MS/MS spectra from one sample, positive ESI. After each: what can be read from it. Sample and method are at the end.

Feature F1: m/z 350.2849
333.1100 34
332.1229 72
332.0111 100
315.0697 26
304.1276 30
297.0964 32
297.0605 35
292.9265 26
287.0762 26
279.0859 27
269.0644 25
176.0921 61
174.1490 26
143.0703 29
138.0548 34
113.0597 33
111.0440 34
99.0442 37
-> By mass alone: 138.0548 C7H8NO2+, 111.0440 C6H7O2+, 99.0442 C5H7O2+. It comes off at 0.9 min.

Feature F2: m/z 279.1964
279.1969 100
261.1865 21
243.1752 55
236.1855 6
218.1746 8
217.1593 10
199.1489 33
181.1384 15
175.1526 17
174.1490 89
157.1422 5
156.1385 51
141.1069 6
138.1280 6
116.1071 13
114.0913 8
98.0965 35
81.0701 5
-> Precursor loses H2O to 261.1865, 2 H2O to 243.1752. By mass alone: 156.1385 C9H18NO+, 116.1071 C6H14NO+, 98.0965 C6H12N+. It comes off at 0.8 min.

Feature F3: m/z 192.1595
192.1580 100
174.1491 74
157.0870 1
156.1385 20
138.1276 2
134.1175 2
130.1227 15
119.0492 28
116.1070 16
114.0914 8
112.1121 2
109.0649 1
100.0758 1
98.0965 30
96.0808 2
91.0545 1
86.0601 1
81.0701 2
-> Precursor loses H2O to 174.1491, 2 H2O to 156.1385. By mass alone: 174.1491 C9H20NO2+, 130.1227 C7H16NO+, 116.1070 C6H14NO+. It comes off at 0.9 min.

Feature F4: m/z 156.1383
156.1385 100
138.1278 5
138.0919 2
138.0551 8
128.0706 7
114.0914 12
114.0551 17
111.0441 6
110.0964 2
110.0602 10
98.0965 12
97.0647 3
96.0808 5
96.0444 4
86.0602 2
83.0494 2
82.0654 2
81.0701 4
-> Fragment formulas: 114.0914 C6H12NO+, 98.0965 C6H12N+. The ion is C9H18NO+. Possibly formed in the source. It comes off at 0.9 min.

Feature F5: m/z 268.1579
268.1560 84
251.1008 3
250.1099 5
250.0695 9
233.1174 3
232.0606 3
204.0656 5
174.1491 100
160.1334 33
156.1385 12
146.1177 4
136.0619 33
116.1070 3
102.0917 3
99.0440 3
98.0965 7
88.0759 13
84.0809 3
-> By mass alone: 174.1491 C9H20NO2+, 160.1334 C8H18NO2+, 136.0619 C5H6N5+. It comes off at 0.9 min.

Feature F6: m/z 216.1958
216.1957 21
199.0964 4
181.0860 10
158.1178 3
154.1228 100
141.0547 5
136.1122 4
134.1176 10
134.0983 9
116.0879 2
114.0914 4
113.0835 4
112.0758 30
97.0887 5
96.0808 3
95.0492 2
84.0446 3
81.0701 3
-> Assigned ions: 154.1228 C9H16NO+, 134.1176 C6H16NO2+, 114.0914 C6H12NO+, 112.0758 C6H10NO+. Ion C12H26NO2+, likely [M+H]+ of C12H25NO2; structure open. It comes off at 0.8 min.

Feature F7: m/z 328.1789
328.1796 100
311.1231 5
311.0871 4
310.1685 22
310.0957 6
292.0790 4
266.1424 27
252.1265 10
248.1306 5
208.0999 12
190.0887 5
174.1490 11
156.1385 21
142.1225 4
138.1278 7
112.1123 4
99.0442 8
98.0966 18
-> Ranked ion formulas (unconfirmed): C13H30NO6S+ (70% of fragment height). Precursor loses H2O to 310.1685. By mass alone: 174.1490 C9H20NO2+, 156.1385 C9H18NO+, 98.0966 C6H12N+. It comes off at 1.0 min.

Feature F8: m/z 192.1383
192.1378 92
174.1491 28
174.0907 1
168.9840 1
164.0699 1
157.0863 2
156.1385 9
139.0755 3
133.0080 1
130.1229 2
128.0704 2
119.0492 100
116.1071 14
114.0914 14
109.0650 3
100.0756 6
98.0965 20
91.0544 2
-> Fragments: 119.0492 C8H7O+, 98.0965 C6H12N+. Likely DEET, CCN(CC)C(=O)c1cccc(C)c1 (C12H17NO, [M+H]+). It comes off at 0.8 min.
Structure candidates for C12H17NO [M+H]+, most likely first: DEET, CCN(CC)C(=O)c1cccc(C)c1 (0.78); N,N-diethyl-4-methylbenzamide, CCN(CC)C(=O)c1ccc(C)cc1 (0.05); something else (0.17)

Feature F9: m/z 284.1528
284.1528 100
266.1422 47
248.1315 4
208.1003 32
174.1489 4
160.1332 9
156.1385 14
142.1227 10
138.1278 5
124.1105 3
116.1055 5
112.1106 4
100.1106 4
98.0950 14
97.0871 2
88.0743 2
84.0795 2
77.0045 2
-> Fragment formulas: 266.1422 C11H24NO4S+, 208.1003 C8H18NO3S+, 156.1385 C9H18NO+. Ion formula probably C11H26NO5S+. It comes off at 0.9 min.

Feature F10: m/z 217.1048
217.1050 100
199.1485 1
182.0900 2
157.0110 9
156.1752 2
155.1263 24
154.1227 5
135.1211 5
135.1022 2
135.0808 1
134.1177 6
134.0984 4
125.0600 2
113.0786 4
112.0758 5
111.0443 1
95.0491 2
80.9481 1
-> By mass alone: 112.0758 C6H10NO+. It comes off at 0.7 min.

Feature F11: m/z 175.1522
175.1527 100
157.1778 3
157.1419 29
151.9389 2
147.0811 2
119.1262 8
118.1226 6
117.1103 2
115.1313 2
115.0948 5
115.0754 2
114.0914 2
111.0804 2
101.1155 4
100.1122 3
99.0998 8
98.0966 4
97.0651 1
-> The ion is C9H20NO2+. What was isolated is the M+1 isotope of that ion. It comes off at 0.8 min.

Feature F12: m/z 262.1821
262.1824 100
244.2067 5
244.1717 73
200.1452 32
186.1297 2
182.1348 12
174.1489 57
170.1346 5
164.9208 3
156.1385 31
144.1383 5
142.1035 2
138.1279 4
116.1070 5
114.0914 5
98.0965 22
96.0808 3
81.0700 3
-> Precursor loses H2O to 244.1717. By mass alone: 174.1489 C9H20NO2+, 156.1385 C9H18NO+, 98.0965 C6H12N+. It comes off at 0.7 min.

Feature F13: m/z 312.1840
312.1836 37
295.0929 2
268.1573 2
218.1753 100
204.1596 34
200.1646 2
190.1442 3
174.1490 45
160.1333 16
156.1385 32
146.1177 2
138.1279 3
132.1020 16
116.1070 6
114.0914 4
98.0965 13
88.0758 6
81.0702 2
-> Ranked ion formulas (unconfirmed): C13H30NO5S+ (96% of fragment height). If C13H30NO5S+: fragments: 218.1753 C11H24NO3+, 204.1596 C10H22NO3+, 174.1490 C9H20NO2+, 156.1385 C9H18NO+. It comes off at 0.9 min.

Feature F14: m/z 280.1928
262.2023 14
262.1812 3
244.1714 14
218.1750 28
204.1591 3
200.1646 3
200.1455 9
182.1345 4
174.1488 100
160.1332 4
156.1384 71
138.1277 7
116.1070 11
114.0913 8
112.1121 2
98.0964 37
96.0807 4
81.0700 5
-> Precursor loses 2 H2O to 244.1714. By mass alone: 174.1488 C9H20NO2+, 116.1070 C6H14NO+. It comes off at 0.8 min.

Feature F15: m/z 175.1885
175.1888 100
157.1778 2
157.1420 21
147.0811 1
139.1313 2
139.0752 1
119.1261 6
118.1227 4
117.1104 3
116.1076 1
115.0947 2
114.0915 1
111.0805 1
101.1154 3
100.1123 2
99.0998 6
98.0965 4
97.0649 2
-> The ion is C10H24NO+. What was isolated is the M+1 isotope of that ion. It comes off at 0.9 min.

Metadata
Source given for the study: environmental samples
MS platform: Q Exactive
Study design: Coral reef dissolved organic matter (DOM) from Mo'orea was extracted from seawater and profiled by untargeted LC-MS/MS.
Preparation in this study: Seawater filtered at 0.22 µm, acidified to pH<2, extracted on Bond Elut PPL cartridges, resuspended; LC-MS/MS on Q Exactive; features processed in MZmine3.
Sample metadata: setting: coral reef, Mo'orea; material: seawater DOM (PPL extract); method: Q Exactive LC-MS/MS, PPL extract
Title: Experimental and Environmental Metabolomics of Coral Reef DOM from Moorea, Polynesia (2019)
